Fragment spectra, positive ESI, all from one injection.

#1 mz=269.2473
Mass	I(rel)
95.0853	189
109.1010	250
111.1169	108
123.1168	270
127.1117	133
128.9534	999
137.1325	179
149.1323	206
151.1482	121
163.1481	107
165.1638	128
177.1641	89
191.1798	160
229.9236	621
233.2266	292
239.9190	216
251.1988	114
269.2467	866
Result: Ion C17H33O2+, likely [M+H]+ of C17H32O2; structure open. RT 873 s.

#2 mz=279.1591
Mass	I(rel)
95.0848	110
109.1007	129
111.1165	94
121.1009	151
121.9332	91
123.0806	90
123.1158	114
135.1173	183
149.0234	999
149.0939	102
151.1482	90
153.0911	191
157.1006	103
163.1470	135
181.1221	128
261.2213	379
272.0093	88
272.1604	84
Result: Ion C16H23O4+, likely [M+H]+ of C16H22O4; structure open. RT 983 s.
Peak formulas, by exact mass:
  95.0848: C7H11+
  109.1007: C8H13+
  111.1165: C8H15+
  121.1009: C9H13+
  123.0806: C8H11O+
  135.1173: C10H15+
  149.0234: C8H5O3+
  151.1482: C11H19+
  153.0911: C9H13O2+
  157.1006: C12H13+
  181.1221: C11H17O2+ loss of C5H6O2
Chance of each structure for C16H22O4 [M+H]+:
  Dibutyl phthalate, CCCCOC(=O)c1ccccc1C(=O)OCCCC 13%
  Diisobutyl phthalate, CC(C)COC(=O)c1ccccc1C(=O)OCC(C)C 3%
  not listed 84%

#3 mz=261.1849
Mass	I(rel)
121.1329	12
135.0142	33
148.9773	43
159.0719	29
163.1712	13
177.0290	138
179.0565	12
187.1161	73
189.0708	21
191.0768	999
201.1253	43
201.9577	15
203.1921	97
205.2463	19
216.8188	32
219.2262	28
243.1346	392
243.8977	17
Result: The ion is C17H25O2+. This scan alone may not settle the call. Much of the strong signal is not assigned to this ion. RT 879 s.

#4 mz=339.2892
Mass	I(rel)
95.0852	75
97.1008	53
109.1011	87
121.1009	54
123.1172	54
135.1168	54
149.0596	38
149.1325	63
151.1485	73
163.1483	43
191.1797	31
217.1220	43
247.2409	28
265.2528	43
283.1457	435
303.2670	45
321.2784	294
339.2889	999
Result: The ion is C21H39O3+. RT 995 s.
Peak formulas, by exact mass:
  95.0852: C7H11+
  97.1008: C7H13+
  109.1011: C8H13+
  121.1009: C9H13+
  123.1172: C9H15+
  135.1168: C10H15+
  149.1325: C11H17+
  151.1485: C11H19+
  163.1483: C12H19+
  191.1797: C14H23+
  247.2409: C18H31+ loss of C3H8O3
  265.2528: C18H33O+ loss of C3H6O2
  303.2670: C21H35O+ loss of 2 H2O
  321.2784: C21H37O2+ loss of H2O
  339.2889: C21H39O3+ precursor

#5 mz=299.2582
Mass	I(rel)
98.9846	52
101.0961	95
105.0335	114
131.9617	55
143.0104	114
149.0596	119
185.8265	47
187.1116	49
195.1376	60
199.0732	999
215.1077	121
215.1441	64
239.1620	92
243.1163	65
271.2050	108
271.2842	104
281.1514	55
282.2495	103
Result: Tentative composition C18H35O3+. This scan alone may not settle the call. RT 870 s.

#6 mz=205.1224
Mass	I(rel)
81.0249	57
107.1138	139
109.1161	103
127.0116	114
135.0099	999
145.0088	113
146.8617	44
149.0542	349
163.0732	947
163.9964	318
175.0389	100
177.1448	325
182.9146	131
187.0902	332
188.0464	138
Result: The ion is C13H17O2+. This scan alone may not settle the call. Much of the strong signal is not assigned to this ion. RT 988 s.

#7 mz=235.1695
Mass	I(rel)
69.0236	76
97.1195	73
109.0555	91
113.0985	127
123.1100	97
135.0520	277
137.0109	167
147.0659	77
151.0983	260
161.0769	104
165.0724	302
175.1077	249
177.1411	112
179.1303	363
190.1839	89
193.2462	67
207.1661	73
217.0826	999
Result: The ion is C15H23O2+. This scan alone may not settle the call. Much of the strong signal is not assigned to this ion. RT 957 s.

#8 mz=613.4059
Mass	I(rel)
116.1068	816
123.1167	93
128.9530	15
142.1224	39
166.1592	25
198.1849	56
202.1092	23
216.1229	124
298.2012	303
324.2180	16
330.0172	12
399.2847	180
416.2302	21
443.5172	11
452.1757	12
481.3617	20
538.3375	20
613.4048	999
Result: Ion C32H57N2O9+, likely [M+H]+ of C32H56N2O9; structure open. RT 923 s.
Peak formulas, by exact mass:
  116.1068: C6H14NO+
  123.1167: C9H15+
  142.1224: C8H16NO+
  198.1849: C12H24NO+
  216.1229: C10H18NO4+
  298.2012: C16H28NO4+
  399.2847: C21H39N2O5+
  613.4048: C32H57N2O9+ precursor

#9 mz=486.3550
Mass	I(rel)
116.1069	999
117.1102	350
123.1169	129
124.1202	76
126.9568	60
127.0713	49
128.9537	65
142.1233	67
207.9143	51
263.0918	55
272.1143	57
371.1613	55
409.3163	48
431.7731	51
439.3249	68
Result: Small ions: 142.1233 C8H16NO+, 123.1169 C9H15+, 116.1069 C6H14NO+. No confident formula. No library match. RT 881 s.

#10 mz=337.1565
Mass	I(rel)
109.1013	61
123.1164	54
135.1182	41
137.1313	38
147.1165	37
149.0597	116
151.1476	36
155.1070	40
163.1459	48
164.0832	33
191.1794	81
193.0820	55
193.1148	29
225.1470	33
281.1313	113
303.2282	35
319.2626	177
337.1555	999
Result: Small ions: 155.1070 C9H15O2+, 151.1476 C11H19+, 147.1165 C11H15+, 123.1164 C9H15+, 109.1013 C8H13+. No confident formula. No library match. RT 945 s.

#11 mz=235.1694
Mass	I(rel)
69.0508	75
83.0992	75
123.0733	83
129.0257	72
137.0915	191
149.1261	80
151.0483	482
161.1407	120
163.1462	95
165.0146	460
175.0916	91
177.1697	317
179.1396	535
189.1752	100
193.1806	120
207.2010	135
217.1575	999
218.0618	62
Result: The ion is C15H23O2+. Much of the strong signal is not assigned to this ion. RT 894 s.

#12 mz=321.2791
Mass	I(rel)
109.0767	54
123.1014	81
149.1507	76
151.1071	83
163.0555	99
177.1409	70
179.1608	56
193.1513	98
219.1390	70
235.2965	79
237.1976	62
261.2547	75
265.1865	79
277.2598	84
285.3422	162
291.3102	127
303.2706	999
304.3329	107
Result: The ion is C21H37O2+. This scan alone may not settle the call. RT 961 s.

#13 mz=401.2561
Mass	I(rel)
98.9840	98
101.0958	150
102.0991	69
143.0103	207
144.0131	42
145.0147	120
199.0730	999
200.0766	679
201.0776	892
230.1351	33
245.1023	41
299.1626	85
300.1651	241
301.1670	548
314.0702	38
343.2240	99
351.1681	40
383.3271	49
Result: Tentative composition C18H40O7P+. The selected precursor is its M+2 isotope peak. RT 896 s.

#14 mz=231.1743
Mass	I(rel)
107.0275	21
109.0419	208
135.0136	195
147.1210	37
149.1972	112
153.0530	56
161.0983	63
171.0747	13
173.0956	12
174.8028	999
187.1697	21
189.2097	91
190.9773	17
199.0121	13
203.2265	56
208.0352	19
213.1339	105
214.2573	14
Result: The ion is C16H23O+. This scan alone may not settle the call. Much of the strong signal is not assigned to this ion. RT 900 s.

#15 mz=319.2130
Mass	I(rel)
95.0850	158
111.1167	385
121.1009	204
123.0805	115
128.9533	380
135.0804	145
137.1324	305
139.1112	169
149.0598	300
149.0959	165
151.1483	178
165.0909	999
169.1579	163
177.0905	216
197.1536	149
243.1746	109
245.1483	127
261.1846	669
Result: Small ions: 151.1483 C11H19+, 137.1324 C10H17+, 121.1009 C9H13+, 111.1167 C8H15+, 95.0850 C7H11+. Formula candidates: C17H27N4O2+ 0.31. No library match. RT 915 s.

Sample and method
Organism: Homo sapiens
Acquired on: LTQ Orbitrap Velos
Study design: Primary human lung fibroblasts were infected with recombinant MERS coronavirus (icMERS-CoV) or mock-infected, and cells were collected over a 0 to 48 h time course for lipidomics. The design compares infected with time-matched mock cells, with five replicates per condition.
Treatment: mock infection (no virus)
Time: 36 h
Method: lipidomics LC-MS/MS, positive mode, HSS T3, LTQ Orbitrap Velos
Material: primary lung fibroblasts
Dataset: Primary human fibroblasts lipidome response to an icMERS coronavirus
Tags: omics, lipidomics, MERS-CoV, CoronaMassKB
